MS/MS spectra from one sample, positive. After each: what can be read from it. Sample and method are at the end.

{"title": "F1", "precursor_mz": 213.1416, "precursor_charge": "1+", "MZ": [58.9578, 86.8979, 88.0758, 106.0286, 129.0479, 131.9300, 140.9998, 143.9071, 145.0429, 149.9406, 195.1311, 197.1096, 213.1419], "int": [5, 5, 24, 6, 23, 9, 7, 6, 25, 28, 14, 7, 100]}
Precursor loses H2O to 195.1311. No confident formula. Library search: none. It comes off at 3.6 min.

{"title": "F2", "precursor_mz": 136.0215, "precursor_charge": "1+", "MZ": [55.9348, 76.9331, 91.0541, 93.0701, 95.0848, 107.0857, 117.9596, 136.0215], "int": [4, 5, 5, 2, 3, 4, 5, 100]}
Likely inorganic or metal-containing ion. It comes off at 1.1 min.

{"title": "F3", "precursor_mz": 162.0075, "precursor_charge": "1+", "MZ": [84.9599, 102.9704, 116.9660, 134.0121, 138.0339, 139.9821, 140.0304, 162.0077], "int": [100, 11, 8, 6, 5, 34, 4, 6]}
Likely inorganic or metal-containing ion. It comes off at 1.7 min.

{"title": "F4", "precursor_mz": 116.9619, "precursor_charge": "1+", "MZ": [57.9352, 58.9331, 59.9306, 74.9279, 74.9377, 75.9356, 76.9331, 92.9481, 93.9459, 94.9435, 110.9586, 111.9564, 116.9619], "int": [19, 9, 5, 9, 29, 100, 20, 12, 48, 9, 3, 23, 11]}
Likely inorganic or metal-containing ion. It comes off at 0.2 min.

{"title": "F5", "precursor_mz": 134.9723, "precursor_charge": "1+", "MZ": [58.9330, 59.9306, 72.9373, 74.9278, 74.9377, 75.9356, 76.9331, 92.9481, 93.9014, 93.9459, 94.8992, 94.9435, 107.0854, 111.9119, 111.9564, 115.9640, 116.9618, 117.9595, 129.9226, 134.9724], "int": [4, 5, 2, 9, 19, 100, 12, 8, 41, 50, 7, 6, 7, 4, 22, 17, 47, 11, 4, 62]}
Likely inorganic or metal-containing ion. It comes off at 0.2 min.

{"title": "F6", "precursor_mz": 429.3728, "precursor_charge": "1+", "MZ": [57.0704, 69.0702, 71.0859, 81.0699, 83.0964, 95.0855, 109.1015, 135.1169, 141.1869, 159.1166, 388.9948, 411.3639, 429.3728], "int": [5, 11, 8, 22, 5, 26, 8, 6, 7, 6, 6, 13, 100], "annotation": ["C4H9+", "C5H9+", "C5H11+", "C6H9+", "", "C7H11+", "C8H13+", "C10H15+", "", "C12H15+", "", "", "precursor"]}
Likely formula C29H48O2 ([M+H]+, ion C29H49O2+). Class: Steroids and steroid derivatives. It comes off at 1.6 min.
Candidates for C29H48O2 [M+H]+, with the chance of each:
  CCC(CCC(C)C1CCC2C3C(=O)C=C4CC(O)CCC4(C)C3CCC12C)C(C)C: 0.27
  Stigmastane-3,6-dione, CCC(CCC(C)C1CCC2C3CC(=O)C4CC(=O)CCC4(C)C3CCC12C)C(C)C: 0.22
  CC(=O)C1CC2(C)C(CCC3C2CCC2(C)C(C(C)CCCC(C)C)CCC32)CC1=O: 0.07
  CC(=O)C1CC2CCC3C(CCC4(C)C(C(C)CCCC(C)C)CCC34)C2(C)CC1=O: 0.05
  CC(C)CCCC(C)C1CCC2C3CC(=O)C4=CC(CCO)CCC4(C)C3CCC12C: 0.04
  something else: 0.35

{"title": "F7", "precursor_mz": 429.3727, "precursor_charge": "1+", "MZ": [57.0705, 69.0705, 71.0857, 81.0701, 95.0857, 103.8832, 107.0858, 109.1011, 121.1010, 123.1159, 135.1170, 411.3636, 429.3726], "int": [6, 8, 5, 11, 11, 5, 6, 6, 6, 6, 6, 21, 100], "annotation": ["C4H9+", "C5H9+", "C5H11+", "C6H9+", "C7H11+", "", "C8H11+", "C8H13+", "C9H13+", "C9H15+", "C10H15+", "C29H47O+", "precursor"]}
Ion formula probably C29H49O2+. This spectrum alone may not be enough to confirm it. It comes off at 2.6 min.

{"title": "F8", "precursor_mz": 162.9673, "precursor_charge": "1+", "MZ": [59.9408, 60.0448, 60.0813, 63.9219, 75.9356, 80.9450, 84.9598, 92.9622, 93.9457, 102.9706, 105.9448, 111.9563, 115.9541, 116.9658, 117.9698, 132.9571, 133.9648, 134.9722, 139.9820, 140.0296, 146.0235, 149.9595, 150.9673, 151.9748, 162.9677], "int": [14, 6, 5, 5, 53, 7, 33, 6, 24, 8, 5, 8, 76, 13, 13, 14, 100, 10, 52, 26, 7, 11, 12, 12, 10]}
Likely inorganic or metal-containing ion. It comes off at 0.2 min.

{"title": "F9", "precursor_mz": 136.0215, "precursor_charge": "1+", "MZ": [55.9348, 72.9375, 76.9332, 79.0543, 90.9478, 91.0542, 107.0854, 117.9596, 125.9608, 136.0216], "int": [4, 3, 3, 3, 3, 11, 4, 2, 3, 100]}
Likely inorganic or metal-containing ion. It comes off at 0.6 min.

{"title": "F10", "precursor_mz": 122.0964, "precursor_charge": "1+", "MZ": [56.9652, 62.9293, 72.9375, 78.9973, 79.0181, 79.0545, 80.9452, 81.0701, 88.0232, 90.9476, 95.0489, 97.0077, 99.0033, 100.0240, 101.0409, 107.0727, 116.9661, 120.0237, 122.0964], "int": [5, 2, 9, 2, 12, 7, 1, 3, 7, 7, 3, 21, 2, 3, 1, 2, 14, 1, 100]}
Ion formula C8H12N+; adduct and structure open. This scan alone may not settle the call. It comes off at 2.5 min.

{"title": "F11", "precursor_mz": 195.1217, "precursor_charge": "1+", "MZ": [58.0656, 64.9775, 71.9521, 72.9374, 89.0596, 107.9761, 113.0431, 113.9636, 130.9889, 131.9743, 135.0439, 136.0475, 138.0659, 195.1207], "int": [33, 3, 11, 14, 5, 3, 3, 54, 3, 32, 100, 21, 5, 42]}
No confident formula. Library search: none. It comes off at 3.1 min.

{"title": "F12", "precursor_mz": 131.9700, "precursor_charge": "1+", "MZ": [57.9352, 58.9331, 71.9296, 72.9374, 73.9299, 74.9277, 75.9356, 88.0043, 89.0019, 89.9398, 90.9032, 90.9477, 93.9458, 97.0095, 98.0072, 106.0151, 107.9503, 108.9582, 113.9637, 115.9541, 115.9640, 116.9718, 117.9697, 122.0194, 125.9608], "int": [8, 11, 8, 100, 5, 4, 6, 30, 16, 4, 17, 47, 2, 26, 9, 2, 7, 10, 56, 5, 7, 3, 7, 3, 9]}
Likely inorganic or metal-containing ion. It comes off at 0.2 min.

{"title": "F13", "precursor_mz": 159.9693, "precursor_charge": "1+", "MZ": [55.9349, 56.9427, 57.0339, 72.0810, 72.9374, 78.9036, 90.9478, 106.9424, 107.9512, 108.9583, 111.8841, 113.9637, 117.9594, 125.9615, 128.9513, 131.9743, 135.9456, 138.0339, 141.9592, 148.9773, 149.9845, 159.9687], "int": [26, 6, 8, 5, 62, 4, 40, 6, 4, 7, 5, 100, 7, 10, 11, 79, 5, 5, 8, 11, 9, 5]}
Likely inorganic or metal-containing ion. It comes off at 0.9 min.

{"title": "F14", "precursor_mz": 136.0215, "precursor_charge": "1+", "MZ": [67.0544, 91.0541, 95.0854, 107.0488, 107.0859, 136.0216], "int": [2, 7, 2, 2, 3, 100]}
Ion formula probably C7H6NS+. It comes off at 3.1 min.

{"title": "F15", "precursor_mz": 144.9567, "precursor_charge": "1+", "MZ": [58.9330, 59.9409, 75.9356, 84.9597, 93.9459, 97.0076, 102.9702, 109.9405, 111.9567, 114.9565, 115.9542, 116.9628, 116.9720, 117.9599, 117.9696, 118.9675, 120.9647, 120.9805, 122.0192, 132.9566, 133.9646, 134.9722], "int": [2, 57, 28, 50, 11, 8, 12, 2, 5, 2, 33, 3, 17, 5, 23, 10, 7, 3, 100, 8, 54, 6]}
Likely inorganic or metal-containing ion. It comes off at 0.2 min.

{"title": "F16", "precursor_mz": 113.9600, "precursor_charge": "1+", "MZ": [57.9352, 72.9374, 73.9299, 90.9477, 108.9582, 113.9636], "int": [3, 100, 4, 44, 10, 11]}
Likely inorganic or metal-containing ion. It comes off at 0.2 min.

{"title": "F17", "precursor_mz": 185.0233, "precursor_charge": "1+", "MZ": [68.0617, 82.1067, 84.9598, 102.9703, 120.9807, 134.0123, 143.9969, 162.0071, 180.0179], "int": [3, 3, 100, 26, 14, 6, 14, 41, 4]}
Reads as calcium adduct ion (CaC5H9N2O3+). It comes off at 3.7 min.

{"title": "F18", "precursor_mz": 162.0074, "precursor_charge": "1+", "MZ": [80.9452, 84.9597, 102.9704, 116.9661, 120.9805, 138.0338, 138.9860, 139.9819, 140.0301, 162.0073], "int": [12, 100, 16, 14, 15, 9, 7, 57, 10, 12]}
Likely inorganic or metal-containing ion. It comes off at 2.7 min.

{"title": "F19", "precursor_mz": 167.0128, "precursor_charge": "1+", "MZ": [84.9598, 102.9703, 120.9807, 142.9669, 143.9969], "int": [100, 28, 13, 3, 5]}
Likely inorganic or metal-containing ion. It comes off at 3.7 min.

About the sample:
MS platform: Q Exactive
Sample: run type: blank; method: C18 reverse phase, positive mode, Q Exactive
Dataset: ONR Primary - Stool
